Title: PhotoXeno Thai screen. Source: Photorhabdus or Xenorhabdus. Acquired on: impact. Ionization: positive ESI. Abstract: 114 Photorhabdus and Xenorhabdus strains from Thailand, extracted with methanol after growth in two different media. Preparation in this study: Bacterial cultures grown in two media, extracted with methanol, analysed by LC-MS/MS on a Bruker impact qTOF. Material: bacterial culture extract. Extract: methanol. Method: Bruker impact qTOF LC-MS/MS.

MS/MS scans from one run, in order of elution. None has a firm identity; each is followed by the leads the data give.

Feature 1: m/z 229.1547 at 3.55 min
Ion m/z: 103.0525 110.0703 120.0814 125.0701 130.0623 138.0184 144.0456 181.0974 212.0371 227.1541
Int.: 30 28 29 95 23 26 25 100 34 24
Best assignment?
Tentative composition C11H21N2O3+. A better scan would help confirm this. Confidence 0.75.
Peak formulas, by exact mass: 181.0974 = C9H13N2O2+ loss of C2H8O; 125.0701 = C6H9N2O+; 120.0814 = C8H10N+; 103.0525 = C8H7+

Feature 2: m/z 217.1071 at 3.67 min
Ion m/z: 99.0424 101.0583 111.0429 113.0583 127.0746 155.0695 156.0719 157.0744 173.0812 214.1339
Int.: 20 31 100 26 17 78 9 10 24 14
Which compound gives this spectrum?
[M+H]+ of C10H16O5; a weak lead is Lactone G (AA-DEG), O=C1CCCCC(=O)OCCOCCO1 or something close to it. Confidence 0.53.
Peak formulas, by exact mass: 173.0812 = C8H13O4+ loss of C2H4O; 155.0695 = C8H11O3+ loss of C2H6O2; 127.0746 = C7H11O2+ loss of C3H6O3; 113.0583 = C6H9O2+; 111.0429 = C6H7O2+; 101.0583 = C5H9O2+; 99.0424 = C5H7O2+
Ranked candidates: Lactone G (AA-DEG), O=C1CCCCC(=O)OCCOCCO1 as [M+H]+ 27%; bis(2-hydroxyethyl) hexanedioate, O=C(CCCCC(=O)OCCO)OCCO as [M+H-H2O]+ 21%; something else 52%

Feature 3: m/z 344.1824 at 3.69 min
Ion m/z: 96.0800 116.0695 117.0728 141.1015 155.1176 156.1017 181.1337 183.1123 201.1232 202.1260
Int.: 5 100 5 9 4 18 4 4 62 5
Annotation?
C15H26N3O6+; most likely C15H25N3O6 as [M+H]+. No structure assigned. Likely class: Carboxylic acids and derivatives. Confidence 0.85.
Peak formulas, by exact mass: 201.1232 = C9H17N2O3+; 183.1123 = C9H15N2O2+; 181.1337 = C10H17N2O+; 156.1017 = C8H14NO2+; 141.1015 = C7H13N2O+; 116.0695 = C5H10NO2+; 96.0800 = C6H10N+
Ranked candidates for C15H25N3O6 [M+H]+: Asp-Ile-Pro, CCC(C)C(NC(=O)C(N)CC(=O)O)C(=O)N1CCCC1C(=O)O 28%; Asp-Leu-Pro, CC(C)CC(NC(=O)C(N)CC(=O)O)C(=O)N1CCCC1C(=O)O 5%; something else 67%

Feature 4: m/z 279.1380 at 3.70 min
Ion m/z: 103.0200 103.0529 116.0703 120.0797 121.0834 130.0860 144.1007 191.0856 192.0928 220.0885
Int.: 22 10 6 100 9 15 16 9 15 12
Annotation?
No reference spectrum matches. Formula candidates: C11H23N2O4S+ (96% of fragment height). Small ions: 116.0703 C5H10NO2+.

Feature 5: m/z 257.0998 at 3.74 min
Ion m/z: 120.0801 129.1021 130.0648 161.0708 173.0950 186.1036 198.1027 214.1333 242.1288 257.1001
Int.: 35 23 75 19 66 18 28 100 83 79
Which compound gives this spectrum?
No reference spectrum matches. No formula scored well.

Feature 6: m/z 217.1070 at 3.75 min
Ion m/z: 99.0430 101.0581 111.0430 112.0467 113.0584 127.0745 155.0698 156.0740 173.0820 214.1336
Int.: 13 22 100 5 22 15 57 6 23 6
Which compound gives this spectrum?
[M+H]+ of C10H16O5; a weak lead is Lactone G (AA-DEG), O=C1CCCCC(=O)OCCOCCO1 or something close to it. Confidence 0.53.
Peak formulas, by exact mass: 155.0698 = C8H11O3+ loss of C2H6O2; 127.0745 = C7H11O2+ loss of C3H6O3; 113.0584 = C6H9O2+; 111.0430 = C6H7O2+; 101.0581 = C5H9O2+; 99.0430 = C5H7O2+
Ranked candidates: Lactone G (AA-DEG), O=C1CCCCC(=O)OCCOCCO1 as [M+H]+ 27%; bis(2-hydroxyethyl) hexanedioate, O=C(CCCCC(=O)OCCO)OCCO as [M+H-H2O]+ 21%; something else 52%

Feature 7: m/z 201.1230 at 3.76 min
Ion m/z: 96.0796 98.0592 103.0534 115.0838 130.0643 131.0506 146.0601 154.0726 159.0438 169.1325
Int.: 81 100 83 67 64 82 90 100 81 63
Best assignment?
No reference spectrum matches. Formula candidates: C9H17N2O3+ (60% of fragment height).

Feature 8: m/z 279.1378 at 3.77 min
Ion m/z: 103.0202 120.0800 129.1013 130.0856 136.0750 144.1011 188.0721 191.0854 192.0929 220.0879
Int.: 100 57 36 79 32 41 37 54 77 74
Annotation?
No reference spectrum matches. Formula candidates: C11H23N2O4S+ (97% of fragment height). Top candidate: [M+H]+ of C11H22N2O4S. Assuming C11H23N2O4S+: assigned ions: 191.0854 C7H15N2O2S+, 188.0721 C8H14NO2S+, 144.1011 C7H14NO2+, 136.0750 C8H10NO+, 130.0856 C6H12NO2+, 120.0800 C8H10N+, 103.0202 C4H7OS+.

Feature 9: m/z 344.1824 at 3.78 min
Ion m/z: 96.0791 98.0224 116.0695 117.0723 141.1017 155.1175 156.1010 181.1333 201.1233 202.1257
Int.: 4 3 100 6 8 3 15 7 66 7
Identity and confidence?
C15H26N3O6+; most likely C15H25N3O6 as [M+H]+. No structure assigned. Likely class: Carboxylic acids and derivatives. Confidence 0.85.
Peak formulas, by exact mass: 201.1233 = C9H17N2O3+; 181.1333 = C10H17N2O+; 156.1010 = C8H14NO2+; 141.1017 = C7H13N2O+; 116.0695 = C5H10NO2+
Ranked candidates for C15H25N3O6 [M+H]+: Asp-Ile-Pro, CCC(C)C(NC(=O)C(N)CC(=O)O)C(=O)N1CCCC1C(=O)O 28%; Asp-Leu-Pro, CC(C)CC(NC(=O)C(N)CC(=O)O)C(=O)N1CCCC1C(=O)O 5%; something else 67%

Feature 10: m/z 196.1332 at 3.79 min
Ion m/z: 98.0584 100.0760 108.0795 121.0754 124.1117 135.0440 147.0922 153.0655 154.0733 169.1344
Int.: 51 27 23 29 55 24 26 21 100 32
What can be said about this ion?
Tentative composition C11H18NO2+. A better scan would help confirm this. Some main peaks are unassigned, so the spectrum may be mixed.

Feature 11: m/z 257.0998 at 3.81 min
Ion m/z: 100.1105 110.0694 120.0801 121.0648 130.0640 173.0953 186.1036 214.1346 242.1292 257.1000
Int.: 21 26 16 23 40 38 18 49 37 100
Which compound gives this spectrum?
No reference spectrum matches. No formula scored well.

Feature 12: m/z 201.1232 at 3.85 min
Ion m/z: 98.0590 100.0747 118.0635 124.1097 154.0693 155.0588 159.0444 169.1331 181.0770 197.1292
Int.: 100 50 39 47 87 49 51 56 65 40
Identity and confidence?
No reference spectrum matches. No formula scored well.

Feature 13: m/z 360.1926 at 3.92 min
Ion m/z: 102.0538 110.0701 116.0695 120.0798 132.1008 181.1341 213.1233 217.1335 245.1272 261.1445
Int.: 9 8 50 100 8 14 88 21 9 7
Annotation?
Likely Phe-Pro-Pro, NC(Cc1ccccc1)C(=O)N1CCCC1C(=O)N1CCCC1C(=O)O or a close isomer (C19H25N3O4, [M+H]+). Likely class: Polypeptides. Confidence 0.74.
Peak formulas, by exact mass: 261.1445 = C16H21O3+ loss of C3H5N3O; 245.1272 = C14H17N2O2+; 217.1335 = C13H17N2O+; 213.1233 = C10H17N2O3+; 181.1341 = C10H17N2O+; 132.1008 = C6H14NO2+; 120.0798 = C8H10N+; 116.0695 = C5H10NO2+; 110.0701 = C5H8N3+; 102.0538 = C4H8NO2+
Ranked candidates for C19H25N3O4 [M+H]+: Phe-Pro-Pro, NC(Cc1ccccc1)C(=O)N1CCCC1C(=O)N1CCCC1C(=O)O 74%; something else 26%

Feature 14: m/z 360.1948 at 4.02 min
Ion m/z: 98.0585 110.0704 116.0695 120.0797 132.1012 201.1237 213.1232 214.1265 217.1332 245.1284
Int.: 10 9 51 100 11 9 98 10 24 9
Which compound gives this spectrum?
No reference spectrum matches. No formula scored well. Small ions: 116.0695 C5H10NO2+.

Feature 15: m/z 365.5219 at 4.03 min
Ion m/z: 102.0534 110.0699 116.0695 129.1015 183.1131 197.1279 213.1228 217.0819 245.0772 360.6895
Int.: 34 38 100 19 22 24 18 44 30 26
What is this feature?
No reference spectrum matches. No formula scored well. Small ions: 116.0695 C5H10NO2+, 102.0534 C4H8NO2+.
